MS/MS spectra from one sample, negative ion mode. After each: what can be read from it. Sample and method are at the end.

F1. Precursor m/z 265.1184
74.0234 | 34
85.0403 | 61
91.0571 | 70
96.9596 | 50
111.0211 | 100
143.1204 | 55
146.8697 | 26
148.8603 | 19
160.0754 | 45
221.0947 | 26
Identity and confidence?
Small ions: 85.0403 C3H5N2O-, 74.0234 C2H4NO2-. No formula scored well. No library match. RT = 226 s

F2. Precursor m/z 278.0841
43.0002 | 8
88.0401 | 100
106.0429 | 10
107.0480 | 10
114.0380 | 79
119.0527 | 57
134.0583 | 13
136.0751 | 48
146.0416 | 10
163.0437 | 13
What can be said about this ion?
Precursor loses C5H8O4 to 146.0416. Small ions: 88.0401 C3H6NO2-. No formula scored well. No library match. RT = 226 s

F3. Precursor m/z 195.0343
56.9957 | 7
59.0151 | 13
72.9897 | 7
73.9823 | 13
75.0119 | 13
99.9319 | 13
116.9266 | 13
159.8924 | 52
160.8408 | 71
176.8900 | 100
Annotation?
Reads as inorganic or metal-containing ion. The spectrum may be mixed. RT = 228 s

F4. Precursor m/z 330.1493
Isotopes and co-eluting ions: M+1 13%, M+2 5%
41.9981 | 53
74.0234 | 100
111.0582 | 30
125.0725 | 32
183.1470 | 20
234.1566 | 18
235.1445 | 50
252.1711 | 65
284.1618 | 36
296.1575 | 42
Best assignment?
C14H24N3O4S-; most likely C14H25N3O4S as [M-H]-. No structure assigned. RT = 226 s.
Assigned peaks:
284.1618 = C13H22N3O4- (CH2S lost)
252.1711 = C13H22N3O2- (CH2O2S lost)
235.1445 = C13H19N2O2- (CH5NO2S lost)
125.0725 = C6H9N2O-
74.0234 = C2H4NO2-
41.9981 = CNO-

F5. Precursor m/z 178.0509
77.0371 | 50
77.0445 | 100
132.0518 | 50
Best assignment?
Tentative composition C9H8NO3-. Some main peaks are unassigned, so the spectrum may be mixed. RT = 216 s

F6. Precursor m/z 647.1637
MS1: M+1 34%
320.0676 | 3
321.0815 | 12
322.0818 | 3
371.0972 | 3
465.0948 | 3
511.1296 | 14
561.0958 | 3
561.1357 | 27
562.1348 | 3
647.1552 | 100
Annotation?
Formula candidates: C31H27N4O12- 0.11. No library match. RT = 219 s

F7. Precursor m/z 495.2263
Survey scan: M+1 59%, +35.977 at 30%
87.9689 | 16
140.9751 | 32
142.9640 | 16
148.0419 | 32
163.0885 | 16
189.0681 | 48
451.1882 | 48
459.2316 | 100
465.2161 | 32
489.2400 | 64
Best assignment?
Precursor loses CH2O to 465.2161. No formula scored well. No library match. RT = 212 s

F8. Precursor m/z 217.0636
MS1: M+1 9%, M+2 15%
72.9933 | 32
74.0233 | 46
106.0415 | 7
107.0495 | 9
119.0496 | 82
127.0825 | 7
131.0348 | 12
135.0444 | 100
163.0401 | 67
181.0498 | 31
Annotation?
C8H13N2O3S-; most likely C8H14N2O3S as [M-H]-. No structure assigned. Likely class: Carboxylic acids and derivatives. A better scan would help confirm this. RT = 221 s.
Candidates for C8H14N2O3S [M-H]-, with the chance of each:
CC1(C)SCNC1C(=O)NCC(=O)O (in silico) 12%
something else 88%
Assigned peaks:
135.0444 = C8H7O2- (H6N2OS lost)
119.0496 = C8H7O- (H6N2O2S lost)
107.0495 = C7H7O- (CH6N2O2S lost)
74.0233 = C2H4NO2- (C6H9NOS lost)
72.9933 = C2HO3- (C6H12N2S lost)

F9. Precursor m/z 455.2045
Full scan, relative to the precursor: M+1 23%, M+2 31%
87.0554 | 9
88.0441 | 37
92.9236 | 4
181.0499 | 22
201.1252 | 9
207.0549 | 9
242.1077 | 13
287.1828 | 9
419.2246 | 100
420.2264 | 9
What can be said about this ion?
Tentative composition C21H32ClN4O5-. This ion alone may not settle the call. Some main peaks are unassigned, so the spectrum may be mixed. RT = 224 s

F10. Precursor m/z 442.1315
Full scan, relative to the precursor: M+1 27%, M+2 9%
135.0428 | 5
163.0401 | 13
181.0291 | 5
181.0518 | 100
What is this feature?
Formula candidates: C18H24N3O8S- 0.08. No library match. RT = 224 s

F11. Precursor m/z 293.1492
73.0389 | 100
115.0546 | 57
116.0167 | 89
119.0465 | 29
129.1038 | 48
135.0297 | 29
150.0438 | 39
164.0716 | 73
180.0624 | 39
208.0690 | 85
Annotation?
Composition C15H21N2O4-; not identified further. A better scan would help confirm this. Some main peaks are unassigned, so the spectrum may be mixed. The spectrum may be mixed. RT = 226 s

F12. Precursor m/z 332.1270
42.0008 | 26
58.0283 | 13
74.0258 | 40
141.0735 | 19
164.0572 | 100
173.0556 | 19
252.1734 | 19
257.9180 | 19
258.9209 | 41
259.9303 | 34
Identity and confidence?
Small ions: 173.0556 C6H9N2O4-, 74.0258 C2H4NO2-. No formula scored well. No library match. RT = 226 s

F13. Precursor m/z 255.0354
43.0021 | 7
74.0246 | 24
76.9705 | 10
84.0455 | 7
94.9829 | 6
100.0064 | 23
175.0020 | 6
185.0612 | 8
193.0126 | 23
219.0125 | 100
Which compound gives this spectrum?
Precursor loses 2 H2O to 219.0125. Small ions: 74.0246 C2H4NO2-. No formula scored well. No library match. RT = 227 s

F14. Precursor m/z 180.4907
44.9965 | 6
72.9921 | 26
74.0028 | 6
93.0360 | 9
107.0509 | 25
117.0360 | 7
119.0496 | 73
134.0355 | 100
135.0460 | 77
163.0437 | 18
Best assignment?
No formula scored well. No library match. The spectrum may be mixed. RT = 220 s

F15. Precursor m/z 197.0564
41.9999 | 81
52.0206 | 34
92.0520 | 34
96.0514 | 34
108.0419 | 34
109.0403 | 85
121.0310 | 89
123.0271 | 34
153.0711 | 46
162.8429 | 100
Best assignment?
Composition C8H9N2O4-; not identified further. A better scan would help confirm this. Some main peaks are unassigned, so the spectrum may be mixed. RT = 228 s

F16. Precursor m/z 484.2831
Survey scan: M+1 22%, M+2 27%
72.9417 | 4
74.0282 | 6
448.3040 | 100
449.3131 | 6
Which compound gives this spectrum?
Tentatively Glycoursodeoxycholic acid, CC(CCC(=O)NCC(=O)O)C1CCC2C3C(O)CC4CC(O)CCC4(C)C3CCC12C or a related isomer (C26H43NO5, [M+Cl]-). This ion alone may not settle the call. RT = 216 s.
Assigned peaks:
448.3040 = C26H42NO5- (HCl lost)

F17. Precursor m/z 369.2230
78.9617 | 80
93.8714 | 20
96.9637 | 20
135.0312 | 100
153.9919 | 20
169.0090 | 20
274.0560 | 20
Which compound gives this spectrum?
Tentative composition C20H34O4P-. A better scan would help confirm this. Some main peaks are unassigned, so the spectrum may be mixed. RT = 214 s

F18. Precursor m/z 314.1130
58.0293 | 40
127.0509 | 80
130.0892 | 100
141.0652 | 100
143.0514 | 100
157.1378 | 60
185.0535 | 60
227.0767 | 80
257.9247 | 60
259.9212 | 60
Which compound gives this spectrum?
Tentatively PyroGlu-Trp, O=C1CCC(C(=O)NC(Cc2c[nH]c3ccccc23)C(=O)O)N1 or a related isomer (C16H17N3O4, [M-H]-). Some main peaks are unassigned, so the spectrum may be mixed. The spectrum may be mixed. RT = 226 s

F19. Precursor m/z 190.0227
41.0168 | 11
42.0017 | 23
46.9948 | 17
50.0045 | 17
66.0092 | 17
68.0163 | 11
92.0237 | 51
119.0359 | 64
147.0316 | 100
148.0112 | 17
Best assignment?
Precursor loses C2H2O to 148.0112. No formula scored well. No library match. RT = 227 s

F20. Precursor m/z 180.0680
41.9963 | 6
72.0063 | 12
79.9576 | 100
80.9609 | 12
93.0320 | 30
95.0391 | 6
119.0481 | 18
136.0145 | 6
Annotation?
Composition C9H10NO3-; not identified further. A better scan would help confirm this. Some main peaks are unassigned, so the spectrum may be mixed. RT = 224 s

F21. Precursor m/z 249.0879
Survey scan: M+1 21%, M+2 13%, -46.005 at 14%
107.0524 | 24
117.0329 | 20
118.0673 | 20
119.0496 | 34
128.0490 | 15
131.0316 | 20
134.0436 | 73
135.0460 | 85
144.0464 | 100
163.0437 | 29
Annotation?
Composition C12H13N2O4-; not identified further. A better scan would help confirm this. RT = 220 s.
Assigned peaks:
144.0464 = C9H6NO- (C3H7NO3 lost)
135.0460 = C8H7O2- (C4H6N2O2 lost)
128.0490 = C9H6N- (C3H7NO4 lost)
119.0496 = C8H7O- (C4H6N2O3 lost)
118.0673 = C8H8N- (C4H5NO4 lost)

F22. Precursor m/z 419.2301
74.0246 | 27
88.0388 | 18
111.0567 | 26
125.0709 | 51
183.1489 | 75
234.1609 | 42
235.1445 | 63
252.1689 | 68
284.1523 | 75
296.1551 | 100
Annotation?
C21H31N4O5-; most likely C21H32N4O5 as [M-H]-. No structure assigned. Likely class: Polypeptides. A better scan would help confirm this. RT = 226 s.
Candidates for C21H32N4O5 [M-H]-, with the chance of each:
CC(C)CC(NC(=O)C(Cc1ccccc1)NC(=O)C(C)N)C(=O)NC(C)C(=O)O (in silico) 10%
CCC(C)C(NC(=O)C(Cc1ccccc1)NC(=O)C(C)N)C(=O)NC(C)C(=O)O (in silico) 4%
something else 86%
Assigned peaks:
235.1445 = C13H19N2O2- (C8H12N2O3 lost)
234.1609 = C13H20N3O- (C8H11NO4 lost)
183.1489 = C10H19N2O-
125.0709 = C6H9N2O-
111.0567 = C5H7N2O-
74.0246 = C2H4NO2-

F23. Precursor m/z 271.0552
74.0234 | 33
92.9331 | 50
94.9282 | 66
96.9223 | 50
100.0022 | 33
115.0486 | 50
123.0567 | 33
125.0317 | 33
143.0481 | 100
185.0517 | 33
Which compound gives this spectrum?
Small ions: 74.0234 C2H4NO2-. No formula scored well. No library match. RT = 228 s

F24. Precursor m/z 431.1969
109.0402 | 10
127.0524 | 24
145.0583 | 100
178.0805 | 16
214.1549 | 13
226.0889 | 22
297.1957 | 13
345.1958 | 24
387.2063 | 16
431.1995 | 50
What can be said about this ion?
Precursor loses CO2 to 387.2063, C3H2O3 to 345.1958. No formula scored well. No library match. RT = 226 s

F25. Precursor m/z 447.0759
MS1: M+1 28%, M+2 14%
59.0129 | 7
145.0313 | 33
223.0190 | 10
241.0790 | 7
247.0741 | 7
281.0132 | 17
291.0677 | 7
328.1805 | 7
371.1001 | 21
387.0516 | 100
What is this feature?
Precursor loses C2H4O2 to 387.0516. Small ions: 59.0129 C2H3O2-. No formula scored well. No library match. RT = 220 s

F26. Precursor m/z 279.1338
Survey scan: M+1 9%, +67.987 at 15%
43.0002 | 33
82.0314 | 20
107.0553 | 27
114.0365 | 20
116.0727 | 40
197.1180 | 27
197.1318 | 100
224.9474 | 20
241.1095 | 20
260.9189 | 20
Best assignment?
Composition C14H19N2O4-; not identified further. A better scan would help confirm this. Some main peaks are unassigned, so the spectrum may be mixed. RT = 226 s

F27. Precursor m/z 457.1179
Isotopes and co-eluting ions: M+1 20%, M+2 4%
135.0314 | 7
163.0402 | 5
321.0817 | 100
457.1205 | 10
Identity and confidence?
Formula candidates: C21H21N4O6S- 0.10. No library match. RT = 220 s

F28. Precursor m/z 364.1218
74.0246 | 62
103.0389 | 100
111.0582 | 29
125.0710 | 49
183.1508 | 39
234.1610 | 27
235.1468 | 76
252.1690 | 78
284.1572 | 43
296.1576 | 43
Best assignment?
Small ions: 103.0389 C4H7O3-, 74.0246 C2H4NO2-. No formula scored well. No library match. RT = 225 s

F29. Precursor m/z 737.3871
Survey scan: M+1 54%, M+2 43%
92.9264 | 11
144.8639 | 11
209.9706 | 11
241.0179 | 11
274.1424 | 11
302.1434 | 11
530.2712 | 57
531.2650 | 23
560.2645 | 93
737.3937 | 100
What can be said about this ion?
Formula candidates: C35H62O14P- 0.32. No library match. RT = 216 s

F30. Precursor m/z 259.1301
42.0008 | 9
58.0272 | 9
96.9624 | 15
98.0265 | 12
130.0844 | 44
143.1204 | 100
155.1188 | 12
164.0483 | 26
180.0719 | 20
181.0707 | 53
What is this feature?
Composition C11H19N2O5-; not identified further. A better scan would help confirm this. RT = 225 s

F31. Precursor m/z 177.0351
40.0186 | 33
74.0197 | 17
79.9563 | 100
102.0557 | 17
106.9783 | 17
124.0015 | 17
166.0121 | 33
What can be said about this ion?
Tentatively Cys-gly, NC(CS)C(=O)NCC(=O)O or a related isomer (C5H10N2O3S, [M-H]-). Likely class: Carboxylic acids and derivatives. A better scan would help confirm this. RT = 226 s.
Candidates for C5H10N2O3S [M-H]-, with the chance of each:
Cys-gly, NC(CS)C(=O)NCC(=O)O 39%
something else 61%
Assigned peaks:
102.0557 = C4H8NO2- (CHNOS lost)
40.0186 = C2H2N- (C3H7NO3S lost)

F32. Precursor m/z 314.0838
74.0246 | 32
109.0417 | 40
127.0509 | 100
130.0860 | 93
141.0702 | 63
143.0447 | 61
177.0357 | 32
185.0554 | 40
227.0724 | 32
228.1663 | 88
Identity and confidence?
Small ions: 143.0447 C5H7N2O3-, 74.0246 C2H4NO2-. No formula scored well. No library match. The spectrum may be mixed. RT = 226 s

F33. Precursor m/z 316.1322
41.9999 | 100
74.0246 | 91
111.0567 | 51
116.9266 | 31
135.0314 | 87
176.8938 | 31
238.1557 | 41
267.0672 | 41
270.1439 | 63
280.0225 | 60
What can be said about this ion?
Formula candidates: C14H23NO5P- 0.58. Under C14H23NO5P-: assigned ions: 74.0246 C2H4NO2-, 41.9999 CNO-. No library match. RT = 227 s

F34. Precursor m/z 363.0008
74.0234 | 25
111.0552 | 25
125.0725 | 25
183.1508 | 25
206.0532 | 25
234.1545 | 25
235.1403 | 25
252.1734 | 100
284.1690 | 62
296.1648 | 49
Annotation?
Small ions: 74.0234 C2H4NO2-. No formula scored well. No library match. RT = 221 s

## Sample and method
Sample origin: Homo sapiens
MS platform: ABI Sciex 6600 TripleTOF
Material: Cultured cells
Strain: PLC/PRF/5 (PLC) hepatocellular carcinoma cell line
Genotype: circLARP2 knockout
This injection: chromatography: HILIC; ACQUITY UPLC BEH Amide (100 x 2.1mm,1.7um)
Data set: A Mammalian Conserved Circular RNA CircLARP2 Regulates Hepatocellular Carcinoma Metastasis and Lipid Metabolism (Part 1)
